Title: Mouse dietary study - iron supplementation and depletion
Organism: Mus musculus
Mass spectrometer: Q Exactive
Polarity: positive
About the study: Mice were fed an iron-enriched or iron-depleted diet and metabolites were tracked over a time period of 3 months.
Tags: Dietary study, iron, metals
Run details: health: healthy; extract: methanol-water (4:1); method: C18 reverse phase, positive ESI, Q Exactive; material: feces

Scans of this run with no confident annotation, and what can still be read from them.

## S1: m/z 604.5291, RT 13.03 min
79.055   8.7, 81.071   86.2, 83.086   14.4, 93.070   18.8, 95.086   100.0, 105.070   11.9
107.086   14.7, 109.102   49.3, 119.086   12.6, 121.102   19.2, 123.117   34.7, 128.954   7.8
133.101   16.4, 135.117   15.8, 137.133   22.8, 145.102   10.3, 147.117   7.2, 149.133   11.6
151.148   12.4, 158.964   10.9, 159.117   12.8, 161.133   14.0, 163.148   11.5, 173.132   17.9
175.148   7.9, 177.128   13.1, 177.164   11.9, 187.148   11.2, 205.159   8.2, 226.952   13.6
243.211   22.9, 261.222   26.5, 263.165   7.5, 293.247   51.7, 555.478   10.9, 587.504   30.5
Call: Ion C38H70NO4+, likely [M+NH4]+ of C38H66O4; structure open. Likely class: Fatty Acyls.
Ranked candidates for C38H66O4 [M+NH4]+: 0.05 CCC=CCC=CCC=CCCCCCCCC(=O)OC(C=CCCCCCCCC)CCCCCCCCC(=O)O | 0.04 CCCCCCC=CCC=CCCCCCCCC(=O)OC(C=CCC=CCCCCCC)CCCCCCC(=O)O | 0.04 CCCCCC=CCC=CCCCCCCCC(=O)OCCOC(=O)CCCCCCCC=CCC=CCCCCC | 0.04 CCCCCC(C=CC=CCCCCCCCC(=O)OC)C(C=CC=CCCCCCCCC(=O)OC)CCCCC (in silico) | 0.83 other
Assigned peaks: 79.055 C6H7+ | 81.071 C6H9+ | 83.086 C6H11+ | 93.070 C7H9+ | 95.086 C7H11+ | 105.070 C8H9+ | 107.086 C8H11+ | 109.102 C8H13+ | 119.086 C9H11+ | 121.102 C9H13+ | 123.117 C9H15+ | 133.101 C10H13+ | 135.117 C10H15+ | 137.133 C10H17+ | 145.102 C11H13+ | 147.117 C11H15+ | 149.133 C11H17+ | 151.148 C11H19+ | 159.117 C12H15+ | 161.133 C12H17+ | 163.148 C12H19+ | 173.132 C13H17+ | 175.148 C13H19+ | 177.128 C12H17O+ | 177.164 C13H21+ | 187.148 C14H19+ | 205.159 C14H21O+ | 243.211 C18H27+ | 261.222 C18H29O+ | 263.165 C16H23O3+ | 293.247 C19H33O2+ | 555.478 C37H63O3+ | 587.504 C38H67O4+

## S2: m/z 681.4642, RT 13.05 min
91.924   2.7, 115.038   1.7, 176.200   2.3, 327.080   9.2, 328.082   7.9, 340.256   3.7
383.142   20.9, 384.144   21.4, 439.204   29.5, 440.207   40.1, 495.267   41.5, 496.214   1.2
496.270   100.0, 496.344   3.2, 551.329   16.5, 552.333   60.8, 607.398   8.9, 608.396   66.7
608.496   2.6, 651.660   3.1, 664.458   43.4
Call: Tentative composition C42H66O5P+. This ion alone may not settle the call.

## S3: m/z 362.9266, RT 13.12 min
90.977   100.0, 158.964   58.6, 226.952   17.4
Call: Likely salt cluster ion: C5H5O10Na6+.

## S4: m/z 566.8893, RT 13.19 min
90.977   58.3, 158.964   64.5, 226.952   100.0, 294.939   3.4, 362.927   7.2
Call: Likely inorganic or metal-containing ion.

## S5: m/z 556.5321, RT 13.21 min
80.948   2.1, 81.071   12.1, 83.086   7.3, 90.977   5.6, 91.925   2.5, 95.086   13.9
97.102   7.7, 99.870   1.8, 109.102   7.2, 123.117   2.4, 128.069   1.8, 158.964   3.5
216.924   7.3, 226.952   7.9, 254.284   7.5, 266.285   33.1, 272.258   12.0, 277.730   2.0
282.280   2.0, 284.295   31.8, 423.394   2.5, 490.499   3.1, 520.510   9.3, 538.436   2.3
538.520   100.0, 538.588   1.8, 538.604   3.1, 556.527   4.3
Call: Likely the lipid Cer 34:0;O3 (C34H69NO4, [M+H]+).
Assigned peaks: 81.071 C6H9+ | 83.086 C6H11+ | 95.086 C7H11+ | 97.102 C7H13+ | 109.102 C8H13+ | 254.284 C17H36N+ | 266.285 C18H36N+ | 272.258 C16H34NO2+ | 284.295 C18H38NO+ | 520.510 C34H66NO2+ | 538.520 C34H68NO3+ | 556.527 precursor

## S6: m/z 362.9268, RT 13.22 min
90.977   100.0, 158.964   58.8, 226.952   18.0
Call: Likely inorganic or metal-containing ion.

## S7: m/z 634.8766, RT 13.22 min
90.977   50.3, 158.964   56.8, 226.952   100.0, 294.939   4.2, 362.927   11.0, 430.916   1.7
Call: Likely inorganic or metal-containing ion.

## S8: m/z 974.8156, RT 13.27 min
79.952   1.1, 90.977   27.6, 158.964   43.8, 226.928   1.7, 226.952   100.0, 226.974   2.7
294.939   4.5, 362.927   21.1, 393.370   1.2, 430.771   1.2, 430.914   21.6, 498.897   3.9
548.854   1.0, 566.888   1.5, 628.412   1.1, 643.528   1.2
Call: Likely salt cluster ion: C14H10O24F6Na13+.

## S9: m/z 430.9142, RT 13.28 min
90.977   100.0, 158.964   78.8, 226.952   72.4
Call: Likely salt cluster ion: C6H6O12Na7+.

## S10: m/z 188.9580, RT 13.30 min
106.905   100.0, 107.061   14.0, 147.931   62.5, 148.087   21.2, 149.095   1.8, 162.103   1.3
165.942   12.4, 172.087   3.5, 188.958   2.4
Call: No formula scored well. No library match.

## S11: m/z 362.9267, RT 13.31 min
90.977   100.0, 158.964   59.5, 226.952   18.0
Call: Likely inorganic or metal-containing ion.

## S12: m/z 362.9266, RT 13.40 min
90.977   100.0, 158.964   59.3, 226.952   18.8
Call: Likely inorganic or metal-containing ion.

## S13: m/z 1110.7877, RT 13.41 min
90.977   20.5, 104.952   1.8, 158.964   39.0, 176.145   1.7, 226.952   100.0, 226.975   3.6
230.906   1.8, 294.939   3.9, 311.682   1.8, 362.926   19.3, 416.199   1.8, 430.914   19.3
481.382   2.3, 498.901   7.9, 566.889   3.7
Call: Likely salt cluster ion: C16H12O28F6Na15+.

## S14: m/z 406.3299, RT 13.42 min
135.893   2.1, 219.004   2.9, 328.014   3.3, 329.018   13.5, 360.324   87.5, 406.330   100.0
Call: Tentative composition C23H45NNaO3+. A better scan would help confirm this.
Ranked candidates for C23H45NO3 [M+Na]+: 0.05 11-(dodecanoylamino)undecanoic acid, CCCCCCCCCCCC(=O)NCCCCCCCCCCC(=O)O | 0.03 Serinolamide A, CCCCCCCCCCCCCC=CCCC(=O)N(C)C(CO)COC | 0.92 other
Assigned peaks: 360.324 C22H43NNaO+ | 406.330 precursor

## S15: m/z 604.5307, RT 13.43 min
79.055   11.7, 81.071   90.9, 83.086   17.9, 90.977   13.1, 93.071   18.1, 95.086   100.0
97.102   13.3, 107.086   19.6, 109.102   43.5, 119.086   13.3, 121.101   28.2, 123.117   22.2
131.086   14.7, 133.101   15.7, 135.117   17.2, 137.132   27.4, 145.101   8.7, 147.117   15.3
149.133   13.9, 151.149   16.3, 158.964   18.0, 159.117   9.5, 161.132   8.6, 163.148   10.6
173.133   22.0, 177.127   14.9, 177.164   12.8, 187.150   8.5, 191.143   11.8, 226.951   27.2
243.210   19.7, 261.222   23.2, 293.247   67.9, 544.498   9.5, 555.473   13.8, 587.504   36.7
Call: Ion C38H70NO4+, likely [M+NH4]+ of C38H66O4; structure open. Likely class: Fatty Acyls.
Ranked candidates for C38H66O4 [M+NH4]+: 0.05 CCC=CCC=CCC=CCCCCCCCC(=O)OC(C=CCCCCCCCC)CCCCCCCCC(=O)O | 0.04 CCCCCCC=CCC=CCCCCCCCC(=O)OC(C=CCC=CCCCCCC)CCCCCCC(=O)O | 0.04 CCCCCC=CCC=CCCCCCCCC(=O)OCCOC(=O)CCCCCCCC=CCC=CCCCCC | 0.04 CCCCCC(C=CC=CCCCCCCCC(=O)OC)C(C=CC=CCCCCCCCC(=O)OC)CCCCC (in silico) | 0.83 other
Assigned peaks: 79.055 C6H7+ | 81.071 C6H9+ | 83.086 C6H11+ | 93.071 C7H9+ | 95.086 C7H11+ | 97.102 C7H13+ | 107.086 C8H11+ | 109.102 C8H13+ | 119.086 C9H11+ | 121.101 C9H13+ | 123.117 C9H15+ | 131.086 C10H11+ | 133.101 C10H13+ | 135.117 C10H15+ | 137.132 C10H17+ | 145.101 C11H13+ | 147.117 C11H15+ | 149.133 C11H17+ | 151.149 C11H19+ | 159.117 C12H15+ | 161.132 C12H17+ | 163.148 C12H19+ | 173.133 C13H17+ | 177.127 C12H17O+ | 177.164 C13H21+ | 187.150 C14H19+ | 191.143 C13H19O+ | 261.222 C18H29O+ | 293.247 C19H33O2+ | 587.504 C38H67O4+
